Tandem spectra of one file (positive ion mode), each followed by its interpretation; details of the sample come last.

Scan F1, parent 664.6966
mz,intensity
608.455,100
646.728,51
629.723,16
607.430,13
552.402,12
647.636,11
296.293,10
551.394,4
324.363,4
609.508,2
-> Best ion formula, uncertain: C44H90NO2+. This scan alone may not settle the call. Much of the strong signal is not assigned to this ion. RT = 68.5 min

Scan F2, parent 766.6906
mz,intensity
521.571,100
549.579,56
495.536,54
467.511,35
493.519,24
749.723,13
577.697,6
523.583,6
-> Composition C47H92NO6+; not identified further. This scan alone may not settle the call. RT = 68.6 min

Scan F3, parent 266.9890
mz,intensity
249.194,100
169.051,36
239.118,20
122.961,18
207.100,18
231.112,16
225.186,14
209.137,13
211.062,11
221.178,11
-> Likely inorganic or metal-containing ion. This scan alone may not settle the call. RT = 68.7 min

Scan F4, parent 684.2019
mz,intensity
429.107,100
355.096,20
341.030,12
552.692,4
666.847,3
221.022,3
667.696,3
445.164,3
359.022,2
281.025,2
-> Likely siloxane background ion. This scan alone may not settle the call. RT = 68.8 min

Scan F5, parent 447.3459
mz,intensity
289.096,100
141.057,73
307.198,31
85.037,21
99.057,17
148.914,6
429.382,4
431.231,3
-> Best ion formula, uncertain: C28H47O4+. This scan alone may not settle the call. Much of the strong signal is not assigned to this ion. RT = 68.9 min

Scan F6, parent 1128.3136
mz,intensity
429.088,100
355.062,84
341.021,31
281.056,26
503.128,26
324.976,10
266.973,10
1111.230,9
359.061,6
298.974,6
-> Likely siloxane background ion. RT = 68.9 min

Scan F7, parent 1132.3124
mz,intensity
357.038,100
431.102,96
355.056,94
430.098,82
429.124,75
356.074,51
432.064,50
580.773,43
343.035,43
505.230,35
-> Likely siloxane background ion. This scan alone may not settle the call. RT = 69.0 min

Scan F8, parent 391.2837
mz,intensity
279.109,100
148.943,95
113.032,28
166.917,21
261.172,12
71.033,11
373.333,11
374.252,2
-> Best ion formula, uncertain: C24H39O4+. This scan alone may not settle the call. Much of the strong signal is not assigned to this ion. RT = 69.1 min

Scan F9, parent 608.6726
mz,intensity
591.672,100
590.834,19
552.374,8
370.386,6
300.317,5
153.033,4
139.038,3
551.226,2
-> Best ion formula, uncertain: C41H86NO+. RT = 69.1 min

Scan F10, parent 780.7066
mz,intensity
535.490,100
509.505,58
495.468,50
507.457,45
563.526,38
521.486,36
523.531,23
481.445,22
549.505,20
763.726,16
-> Composition C48H94NO6+; not identified further. This scan alone may not settle the call. RT = 69.1 min

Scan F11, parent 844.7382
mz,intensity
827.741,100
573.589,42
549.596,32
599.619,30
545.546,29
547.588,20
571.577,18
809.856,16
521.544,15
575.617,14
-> Best ion formula, uncertain: C53H98NO6+. RT = 69.2 min

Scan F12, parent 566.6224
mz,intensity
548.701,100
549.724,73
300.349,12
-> Composition C38H80NO+; not identified further. This scan alone may not settle the call. RT = 69.2 min

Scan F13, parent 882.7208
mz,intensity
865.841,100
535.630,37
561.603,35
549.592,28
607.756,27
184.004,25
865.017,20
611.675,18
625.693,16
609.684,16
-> Best ion formula, uncertain: C50H100NNaO7P+. What was isolated is the M+2 isotope of that ion. RT = 69.3 min

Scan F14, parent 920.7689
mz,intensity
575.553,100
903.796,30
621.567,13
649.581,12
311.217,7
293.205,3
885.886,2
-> Best ion formula, uncertain: C59H102NO6+. RT = 69.4 min

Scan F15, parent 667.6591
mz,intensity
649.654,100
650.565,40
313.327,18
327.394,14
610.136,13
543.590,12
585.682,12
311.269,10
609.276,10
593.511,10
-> Best ion formula, uncertain: C43H87O4+. This scan alone may not settle the call. RT = 69.4 min

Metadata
Sample origin: Homo sapiens
Acquired on: LTQ Orbitrap Velos
Sample metadata: time: 0 hours; method: lipidomics, positive mode; material: Calu-3 2B4 cells; treatment: MERS-CoV delta16 mutant infection
Dataset: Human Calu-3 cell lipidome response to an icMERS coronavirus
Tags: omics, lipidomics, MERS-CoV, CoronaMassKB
